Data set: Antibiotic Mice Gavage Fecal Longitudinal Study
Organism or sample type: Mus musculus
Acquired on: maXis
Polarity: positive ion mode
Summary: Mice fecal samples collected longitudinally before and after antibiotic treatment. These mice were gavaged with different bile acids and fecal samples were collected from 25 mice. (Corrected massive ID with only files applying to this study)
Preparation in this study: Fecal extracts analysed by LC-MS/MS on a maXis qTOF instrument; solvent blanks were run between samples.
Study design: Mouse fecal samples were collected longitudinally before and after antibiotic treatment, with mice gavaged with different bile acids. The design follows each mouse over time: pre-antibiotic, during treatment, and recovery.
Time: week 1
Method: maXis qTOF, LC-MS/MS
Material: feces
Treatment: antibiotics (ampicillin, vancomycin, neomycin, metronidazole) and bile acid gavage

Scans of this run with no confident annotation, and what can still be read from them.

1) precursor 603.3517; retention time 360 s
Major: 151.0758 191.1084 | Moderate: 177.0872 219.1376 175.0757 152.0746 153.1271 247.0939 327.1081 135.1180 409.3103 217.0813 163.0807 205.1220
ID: Tentative composition C34H51O9+. This scan alone may not settle the call.
Peaks:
151.0758 = C9H11O2+
153.1271 = C10H17O+
175.0757 = C11H11O2+
205.1220 = C13H17O2+
219.1376 = C14H19O2+
327.1081 = C15H19O8+
409.3103 = C28H41O2+

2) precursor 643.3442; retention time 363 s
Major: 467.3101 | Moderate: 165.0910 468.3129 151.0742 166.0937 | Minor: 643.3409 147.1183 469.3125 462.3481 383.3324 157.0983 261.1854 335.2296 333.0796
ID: Tentative composition C34H52NaO10+.
Peaks:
151.0742 = C9H11O2+
165.0910 = C10H13O2+
261.1854 = C17H25O2+
383.3324 = C27H43O+
467.3101 = C28H44NaO4+
643.3409 = C34H52NaO10+ (precursor)

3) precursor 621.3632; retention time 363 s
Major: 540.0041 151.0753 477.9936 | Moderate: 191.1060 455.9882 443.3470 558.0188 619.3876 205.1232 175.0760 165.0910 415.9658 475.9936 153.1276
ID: Likely formula C34H52O10 ([M+H]+, ion C34H53O10+). Some main peaks are unassigned, so the spectrum may be mixed.

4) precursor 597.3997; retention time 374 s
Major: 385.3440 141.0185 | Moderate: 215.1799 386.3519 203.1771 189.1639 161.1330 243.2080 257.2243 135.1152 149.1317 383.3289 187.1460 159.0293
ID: Likely formula C33H56O9 ([M+H]+, ion C33H57O9+). Likely class: Steroids and steroid derivatives.
Peaks:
141.0185 = C6H5O4+
149.1317 = C11H17+
159.0293 = C6H7O5+
161.1330 = C12H17+
189.1639 = C14H21+
215.1799 = C16H23+
257.2243 = C19H29+
383.3289 = C27H43O+
385.3440 = C27H45O+
386.3519 = C27H46O+•

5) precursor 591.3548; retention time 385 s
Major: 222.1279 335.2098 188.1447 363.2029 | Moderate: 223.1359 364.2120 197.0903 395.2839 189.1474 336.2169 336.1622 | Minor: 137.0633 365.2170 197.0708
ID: Tentative composition C34H47N4O5+.
Peaks:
197.0708 = C12H9N2O+
222.1279 = C16H16N+
223.1359 = C16H17N+•
335.2098 = C22H27N2O+
336.2169 = C19H30NO4+
363.2029 = C18H27N4O4+
364.2120 = C20H30NO5+
365.2170 = C18H29N4O4+

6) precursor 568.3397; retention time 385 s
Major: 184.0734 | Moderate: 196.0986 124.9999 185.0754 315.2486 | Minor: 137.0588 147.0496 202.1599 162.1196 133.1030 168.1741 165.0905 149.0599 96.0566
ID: Likely the lipid LPC 22:6 (C30H50NO7P, [M+H]+).
Peaks:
124.9999 = C2H6O4P+
137.0588 = C8H9O2+
149.0599 = C9H9O2+
165.0905 = C10H13O2+
168.1741 = C11H22N+
184.0734 = C5H15NO4P+
202.1599 = C14H20N+

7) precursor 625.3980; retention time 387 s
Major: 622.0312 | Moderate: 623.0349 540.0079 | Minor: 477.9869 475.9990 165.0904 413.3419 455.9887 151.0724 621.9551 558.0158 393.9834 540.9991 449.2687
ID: Tentative composition C34H57O10+. This scan alone may not settle the call. Some main peaks are unassigned, so the spectrum may be mixed.

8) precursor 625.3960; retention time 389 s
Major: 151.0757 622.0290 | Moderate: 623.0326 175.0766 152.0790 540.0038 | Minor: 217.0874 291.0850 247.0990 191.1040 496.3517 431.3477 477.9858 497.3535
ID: Likely formula C34H56O10 ([M+H]+, ion C34H57O10+). Some main peaks are unassigned, so the spectrum may be mixed.

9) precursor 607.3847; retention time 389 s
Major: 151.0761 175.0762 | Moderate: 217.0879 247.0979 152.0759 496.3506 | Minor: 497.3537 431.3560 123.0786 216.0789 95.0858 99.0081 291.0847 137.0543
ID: Tentative composition C34H55O9+. This scan alone may not settle the call.
Peaks:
95.0858 = C7H11+
99.0081 = C4H3O3+
151.0761 = C9H11O2+
175.0762 = C11H11O2+
291.0847 = C15H15O6+

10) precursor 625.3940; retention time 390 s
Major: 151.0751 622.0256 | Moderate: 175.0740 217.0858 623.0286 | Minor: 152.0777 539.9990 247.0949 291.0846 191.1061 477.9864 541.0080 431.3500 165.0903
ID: Likely formula C34H56O10 ([M+H]+, ion C34H57O10+). Likely class: Prenol lipids.
Peaks:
151.0751 = C9H11O2+
175.0740 = C11H11O2+
191.1061 = C12H15O2+
217.0858 = C13H13O3+
247.0949 = C14H15O4+
291.0846 = C15H15O6+
431.3500 = C28H47O3+

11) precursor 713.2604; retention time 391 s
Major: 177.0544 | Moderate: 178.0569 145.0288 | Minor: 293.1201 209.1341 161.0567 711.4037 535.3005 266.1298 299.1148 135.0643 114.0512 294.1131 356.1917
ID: Likely formula C40H40O12 ([M+H]+, ion C40H41O12+). This scan alone may not settle the call.
Chance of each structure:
COc1cc(C=CC(=O)OCCCc2ccc(OC)c3c2C(COC(=O)C=Cc2ccc(O)c(OC)c2)C(c2ccc(O)c(OC)c2)O3)ccc1O as [M+H]+: 0.12
Boehmenan, COc1cc(C=CC(=O)OCCCc2cc(OC)c3c(c2)C(COC(=O)C=Cc2ccc(O)c(OC)c2)C(c2ccc(O)c(OC)c2)O3)ccc1O as [M+H]+: 0.11
Erythro-carolignan E, COc1cc(C=CC(=O)OCCCc2ccc(OC(COC(=O)C=Cc3ccc(O)c(OC)c3)C(O)c3ccc(O)c(OC)c3)c(OC)c2)ccc1O as [M+H-H2O]+: 0.03
not listed: 0.74
Peaks:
135.0643 = C5H11O4+
145.0288 = C9H5O2+
177.0544 = C10H9O3+

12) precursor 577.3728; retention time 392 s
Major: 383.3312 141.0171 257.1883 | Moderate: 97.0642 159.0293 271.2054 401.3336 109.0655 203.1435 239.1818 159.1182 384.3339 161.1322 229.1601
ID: Likely formula C33H52O8 ([M+H]+, ion C33H53O8+). Likely class: Steroids and steroid derivatives.
Peaks:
97.0642 = C6H9O+
109.0655 = C7H9O+
141.0171 = C6H5O4+
159.0293 = C6H7O5+
161.1322 = C12H17+
203.1435 = C14H19O+
257.1883 = C18H25O+
271.2054 = C19H27O+
383.3312 = C27H43O+

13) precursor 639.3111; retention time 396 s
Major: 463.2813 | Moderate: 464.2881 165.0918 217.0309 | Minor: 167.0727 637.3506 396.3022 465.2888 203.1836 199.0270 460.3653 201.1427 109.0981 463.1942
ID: Tentative composition C34H48NaO10+.
Peaks:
165.0918 = C10H13O2+
217.0309 = C6H10NaO7+
463.2813 = C28H40NaO4+
464.2881 = C28H41NaO4+•

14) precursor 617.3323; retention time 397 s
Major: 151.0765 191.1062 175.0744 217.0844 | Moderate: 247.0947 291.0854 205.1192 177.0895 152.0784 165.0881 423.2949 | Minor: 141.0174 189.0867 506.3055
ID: Tentative composition C34H49O10+. Another ion of the same compound would help confirm this.
Peaks:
141.0174 = C6H5O4+
175.0744 = C11H11O2+
191.1062 = C12H15O2+
217.0844 = C13H13O3+
247.0947 = C14H15O4+
291.0854 = C15H15O6+

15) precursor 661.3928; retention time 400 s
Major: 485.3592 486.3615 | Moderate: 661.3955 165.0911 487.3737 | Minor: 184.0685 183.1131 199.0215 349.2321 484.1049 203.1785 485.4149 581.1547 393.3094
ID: Likely formula C35H58O10 ([M+Na]+, ion C35H58NaO10+).
Peaks:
165.0911 = C10H13O2+
199.0215 = C6H8NaO6+
203.1785 = C15H23+
349.2321 = C19H34NaO4+
485.3592 = C29H50NaO4+
487.3737 = C29H52NaO4+
661.3955 = C35H58NaO10+ (precursor)

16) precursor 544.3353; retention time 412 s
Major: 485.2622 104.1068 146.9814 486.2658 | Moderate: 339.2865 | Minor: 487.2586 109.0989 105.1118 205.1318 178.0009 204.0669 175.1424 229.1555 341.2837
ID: Likely formula C26H52NO7P ([M+Na]+, ion C26H52NNaO7P+). Likely class: Glycerophospholipids.
Peaks:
104.1068 = C5H14NO+
146.9814 = C2H5NaO4P+
339.2865 = C19H40NaO3+
341.2837 = C24H37O+
485.2622 = C23H43NaO7P+

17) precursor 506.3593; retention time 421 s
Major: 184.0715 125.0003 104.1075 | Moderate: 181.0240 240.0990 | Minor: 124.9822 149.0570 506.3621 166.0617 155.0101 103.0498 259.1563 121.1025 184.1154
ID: The ion is C26H53NO6P+.

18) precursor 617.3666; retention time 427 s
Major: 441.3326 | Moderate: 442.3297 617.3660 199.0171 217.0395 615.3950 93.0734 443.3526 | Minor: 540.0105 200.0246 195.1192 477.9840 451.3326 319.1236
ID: Tentative composition C33H54NaO9+. This scan alone may not settle the call.
Peaks:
441.3326 = C27H46NaO3+
443.3526 = C29H47O3+
617.3660 = C33H54NaO9+ (precursor)

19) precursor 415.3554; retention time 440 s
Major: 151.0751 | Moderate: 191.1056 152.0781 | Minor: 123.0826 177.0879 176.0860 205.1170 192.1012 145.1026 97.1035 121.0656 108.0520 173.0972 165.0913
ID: Tentative formulas, best first: C28H47O2+ (score 0.65, explains 42%). If C28H47O2+: main product ions: 191.1056 C12H15O2+, 151.0751 C9H11O2+.

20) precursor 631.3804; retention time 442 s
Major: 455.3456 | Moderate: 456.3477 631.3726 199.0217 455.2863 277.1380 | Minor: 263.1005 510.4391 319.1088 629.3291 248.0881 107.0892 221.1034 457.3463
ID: Tentative composition C34H56NaO9+. This scan alone may not settle the call.

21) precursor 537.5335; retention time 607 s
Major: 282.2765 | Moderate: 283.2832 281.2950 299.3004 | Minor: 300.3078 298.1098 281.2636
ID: The ion is C34H69N2O2+. This scan alone may not settle the call.

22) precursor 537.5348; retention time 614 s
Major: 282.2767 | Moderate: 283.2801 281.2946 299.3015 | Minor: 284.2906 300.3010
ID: The ion is C34H69N2O2+. This scan alone may not settle the call.
